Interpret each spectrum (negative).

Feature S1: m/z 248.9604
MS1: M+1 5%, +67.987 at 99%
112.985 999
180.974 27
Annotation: Likely inorganic or metal-containing ion. Retention time: 2.5 min. Collision energy 57.

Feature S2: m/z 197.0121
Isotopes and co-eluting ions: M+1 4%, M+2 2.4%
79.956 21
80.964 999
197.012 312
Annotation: Ion C5H9O6S-, likely [M-H]- of C5H10O6S; structure open. Retention time: 2.5 min. Collision energy 57.
Peaks:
m/z 197.012 precursor
m/z 80.964 HO3S- loss of C5H8O3

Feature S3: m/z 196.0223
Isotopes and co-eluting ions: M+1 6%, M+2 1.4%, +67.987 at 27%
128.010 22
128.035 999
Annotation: Ion C6H7NNaO5-, likely [M-H+HCOONa]- of C5H7NO3; structure open. This ion alone may not settle the call. Retention time: 2.5 min. Collision energy 57.
Peaks:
m/z 128.035 C5H6NO3- loss of CHNaO2

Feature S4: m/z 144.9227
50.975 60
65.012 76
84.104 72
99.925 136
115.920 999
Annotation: Likely inorganic or metal-containing ion. Retention time: 2.5 min. Collision energy 57.

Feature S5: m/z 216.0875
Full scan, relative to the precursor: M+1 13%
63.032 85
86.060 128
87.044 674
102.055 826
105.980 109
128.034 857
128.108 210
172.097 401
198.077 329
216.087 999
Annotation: Likely 2-(butanoylamino)pentanedioic acid, CCCC(=O)NC(CCC(=O)O)C(=O)O (C9H15NO5, [M-H]-). Class: Carboxylic acids and derivatives. Retention time: 2.5 min. Collision energy 57.
Chance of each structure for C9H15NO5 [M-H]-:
2-(butanoylamino)pentanedioic acid, CCCC(=O)NC(CCC(=O)O)C(=O)O, p=72%
2-(2-methylpropanoylamino)pentanedioic acid, CC(C)C(=O)NC(CCC(=O)O)C(=O)O (in silico), p=5%
none of these, p=23%
Peaks:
m/z 216.087 precursor
m/z 198.077 C9H12NO4- loss of H2O
m/z 172.097 C8H14NO3- loss of CO2
m/z 128.108 C7H14NO- loss of C2O4
m/z 128.034 C5H6NO3- loss of C4H8O2
m/z 102.055 C4H8NO2- loss of C5H6O3
m/z 87.044 C4H7O2- loss of C5H7NO3
m/z 86.060 C4H8NO- loss of C5H6O4

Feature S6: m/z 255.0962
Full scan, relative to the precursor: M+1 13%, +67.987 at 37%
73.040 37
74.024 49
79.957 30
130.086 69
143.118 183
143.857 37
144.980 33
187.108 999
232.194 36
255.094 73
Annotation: Ion C9H16N2NaO5-, likely [M-H+HCOONa]- of C8H16N2O3; structure open. Class: Carboxylic acids and derivatives. This ion alone may not settle the call. Retention time: 2.5 min. Collision energy 57.
Peaks:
m/z 255.094 precursor
m/z 187.108 C8H15N2O3- loss of CHNaO2
m/z 143.118 C7H15N2O- loss of C2HNaO4
m/z 130.086 C6H12NO2- loss of C3H4NNaO3
m/z 74.024 C2H4NO2- loss of C7H12NNaO3

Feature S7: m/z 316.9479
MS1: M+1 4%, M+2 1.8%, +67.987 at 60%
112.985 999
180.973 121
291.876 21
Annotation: Reads as salt cluster ion (C5H5O10Na4-). Retention time: 2.5 min. Collision energy 57.

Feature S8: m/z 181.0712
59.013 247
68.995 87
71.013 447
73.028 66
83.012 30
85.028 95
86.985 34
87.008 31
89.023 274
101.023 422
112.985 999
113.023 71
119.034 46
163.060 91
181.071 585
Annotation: [M-H]- of C6H14O6; probably Mannitol, OCC(O)C(O)C(O)C(O)CO or a near isomer. Class: Organooxygen compounds. The spectrum may be mixed. Retention time: 2.5 min. Collision energy 57.
Chance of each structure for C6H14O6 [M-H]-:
Mannitol, OCC(O)C(O)C(O)C(O)CO, p=88%
none of these, p=12%
Peaks:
m/z 181.071 precursor
m/z 163.060 C6H11O5- loss of H2O
m/z 119.034 C4H7O4- loss of C2H6O2
m/z 113.023 C5H5O3- loss of CH8O3
m/z 101.023 C4H5O3- loss of C2H8O3
m/z 89.023 C3H5O3- loss of C3H8O3
m/z 85.028 C4H5O2- loss of C2H8O4
m/z 73.028 C3H5O2- loss of C3H8O4
m/z 71.013 C3H3O2- loss of C3H10O4
m/z 59.013 C2H3O2- loss of C4H10O4

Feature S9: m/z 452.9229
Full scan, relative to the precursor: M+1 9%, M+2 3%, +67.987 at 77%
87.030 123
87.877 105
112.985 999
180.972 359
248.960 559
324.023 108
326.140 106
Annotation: Likely inorganic or metal-containing ion. Retention time: 2.5 min. Collision energy 57.

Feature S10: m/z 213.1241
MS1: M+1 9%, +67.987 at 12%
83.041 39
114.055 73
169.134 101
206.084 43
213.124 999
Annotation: Ion C10H17N2O3-, likely [M-H]- of C10H18N2O3; structure open. Retention time: 2.5 min. Collision energy 57.
Chance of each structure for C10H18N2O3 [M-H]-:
Valylproline, CC(C)C(N)C(=O)N1CCCC1C(=O)O, p=30%
Dethiobiotin, CC1NC(=O)NC1CCCCCC(=O)O, p=12%
none of these, p=58%
Peaks:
m/z 213.124 precursor
m/z 169.134 C9H17N2O- loss of CO2
m/z 114.055 C5H8NO2- loss of C5H9NO

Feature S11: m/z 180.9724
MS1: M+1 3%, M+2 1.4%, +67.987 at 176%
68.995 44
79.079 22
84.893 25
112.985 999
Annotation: Likely Trifluoroacetic acid, O=C(O)C(F)(F)F (C2HF3O2, [M-H+HCOONa]-). This ion alone may not settle the call. Retention time: 2.5 min. Collision energy 57.
Peaks:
m/z 112.985 C2F3O2- loss of CHNaO2
m/z 68.995 CF3- loss of C2HNaO4

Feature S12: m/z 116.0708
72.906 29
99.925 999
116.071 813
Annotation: Ion formula probably C5H10NO2-. This scan alone may not settle the call. The spectrum may be mixed. Retention time: 2.5 min. Collision energy 57.

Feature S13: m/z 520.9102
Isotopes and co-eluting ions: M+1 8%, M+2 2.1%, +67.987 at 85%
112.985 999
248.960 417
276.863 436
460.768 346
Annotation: Likely inorganic or metal-containing ion. Retention time: 2.5 min. Collision energy 57.

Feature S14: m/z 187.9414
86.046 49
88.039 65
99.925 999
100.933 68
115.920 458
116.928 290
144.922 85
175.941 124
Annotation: Likely inorganic or metal-containing ion. Retention time: 2.5 min. Collision energy 57.

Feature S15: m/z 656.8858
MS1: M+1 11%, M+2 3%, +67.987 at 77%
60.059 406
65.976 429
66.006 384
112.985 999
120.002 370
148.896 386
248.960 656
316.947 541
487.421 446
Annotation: Likely inorganic or metal-containing ion. Retention time: 2.5 min. Collision energy 57.

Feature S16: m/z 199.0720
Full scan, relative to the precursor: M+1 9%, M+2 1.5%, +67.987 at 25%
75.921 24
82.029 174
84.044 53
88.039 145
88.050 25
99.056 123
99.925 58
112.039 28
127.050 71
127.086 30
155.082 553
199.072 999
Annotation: [M-H]- of C8H12N2O4; probably 2-[[(2S)-5-oxopyrrolidine-2-carbonyl]amino]propanoic acid, CC(NC(=O)C1CCC(=O)N1)C(=O)O or a near isomer. Class: Carboxylic acids and derivatives. Retention time: 2.5 min. Collision energy 57.
Chance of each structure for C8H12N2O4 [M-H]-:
2-[[(2S)-5-oxopyrrolidine-2-carbonyl]amino]propanoic acid, CC(NC(=O)C1CCC(=O)N1)C(=O)O, p=73%
CC(NC1=NC(C(=O)O)CC1)C(=O)O, p=3%
none of these, p=24%
Peaks:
m/z 199.072 precursor
m/z 155.082 C7H11N2O2- loss of CO2
m/z 127.086 C6H11N2O- loss of C2O3
m/z 127.050 C5H7N2O2- loss of C3H4O2
m/z 112.039 C5H6NO2- loss of C3H5NO2
m/z 99.056 C4H7N2O- loss of C4H4O3
m/z 88.039 C3H6NO2- loss of C5H5NO2
m/z 84.044 C4H6NO- loss of C4H5NO3
m/z 82.029 C4H4NO- loss of C4H7NO3

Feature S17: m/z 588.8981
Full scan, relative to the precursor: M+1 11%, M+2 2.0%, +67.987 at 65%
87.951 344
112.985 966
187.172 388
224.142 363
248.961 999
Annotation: Likely inorganic or metal-containing ion. Retention time: 2.5 min. Collision energy 57.

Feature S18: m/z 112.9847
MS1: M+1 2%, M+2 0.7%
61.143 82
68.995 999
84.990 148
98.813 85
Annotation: Likely Trifluoroacetic acid, O=C(O)C(F)(F)F (C2HF3O2, [M-H]-). Retention time: 2.5 min. Collision energy 57.
Chance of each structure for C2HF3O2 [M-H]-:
Trifluoroacetic acid, O=C(O)C(F)(F)F, p=81%
none of these, p=19%
Peaks:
m/z 84.990 CF3O- loss of CO
m/z 68.995 CF3- loss of CO2

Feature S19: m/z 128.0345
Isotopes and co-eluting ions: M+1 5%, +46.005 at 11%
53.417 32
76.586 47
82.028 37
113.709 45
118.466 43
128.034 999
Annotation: Composition C5H6NO3-; not identified further. This scan alone may not settle the call. Retention time: 2.5 min. Collision energy 57.

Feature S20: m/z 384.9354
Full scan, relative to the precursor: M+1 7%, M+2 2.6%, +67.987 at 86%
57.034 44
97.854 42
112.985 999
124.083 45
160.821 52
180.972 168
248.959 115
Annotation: Reads as salt cluster ion (C6O6F9Na2-). Retention time: 2.5 min. Collision energy 57.

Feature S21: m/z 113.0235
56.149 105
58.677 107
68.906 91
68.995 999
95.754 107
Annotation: Composition C5H5O3-; not identified further. This scan alone may not settle the call. Much of the strong signal is not assigned to this ion. The spectrum may be mixed. Retention time: 2.5 min. Collision energy 57.

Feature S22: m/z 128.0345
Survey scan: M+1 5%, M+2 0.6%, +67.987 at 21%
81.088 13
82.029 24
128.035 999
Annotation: Composition C5H6NO3-; not identified further. This scan alone may not settle the call. Retention time: 2.5 min. Collision energy 57.
Peaks:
m/z 128.035 precursor
m/z 82.029 C4H4NO- loss of CH2O2

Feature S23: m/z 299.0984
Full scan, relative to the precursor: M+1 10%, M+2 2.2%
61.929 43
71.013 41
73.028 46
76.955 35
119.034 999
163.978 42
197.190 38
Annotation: Ion formula probably C10H19O10-. This ion alone may not settle the call. Retention time: 2.5 min. Collision energy 57.
Peaks:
m/z 119.034 C4H7O4- loss of C6H12O6
m/z 73.028 C3H5O2-
m/z 71.013 C3H3O2-

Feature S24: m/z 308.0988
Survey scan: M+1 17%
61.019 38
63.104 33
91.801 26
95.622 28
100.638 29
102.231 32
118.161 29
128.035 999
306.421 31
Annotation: Ion formula probably C11H18NO9-. Retention time: 2.5 min. Collision energy 57.
Chance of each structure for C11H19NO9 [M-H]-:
NC(CCC(=O)OC1OC(CO)C(O)C(O)C1O)C(=O)O, p=43%
none of these, p=57%
Peaks:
m/z 128.035 C5H6NO3- loss of C6H12O6

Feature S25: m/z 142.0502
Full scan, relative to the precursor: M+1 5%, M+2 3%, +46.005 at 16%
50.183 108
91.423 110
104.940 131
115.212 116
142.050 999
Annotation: Ion formula probably C6H8NO3-. This ion alone may not settle the call. Retention time: 2.5 min. Collision energy 57.

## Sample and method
Mass spectrometer: Thermo Q Exactive HF hybrid Orbitrap
Preparation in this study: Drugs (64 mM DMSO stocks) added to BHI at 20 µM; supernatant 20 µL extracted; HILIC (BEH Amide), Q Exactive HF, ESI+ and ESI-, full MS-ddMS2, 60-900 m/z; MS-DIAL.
Sample metadata: run type: pooled QC; factor: Pool; chromatography: HILIC; ACQUITY UPLC BEH Amide (150 x 2.1mm,1.7um); material: Media; sample source: bacterial growth media
Data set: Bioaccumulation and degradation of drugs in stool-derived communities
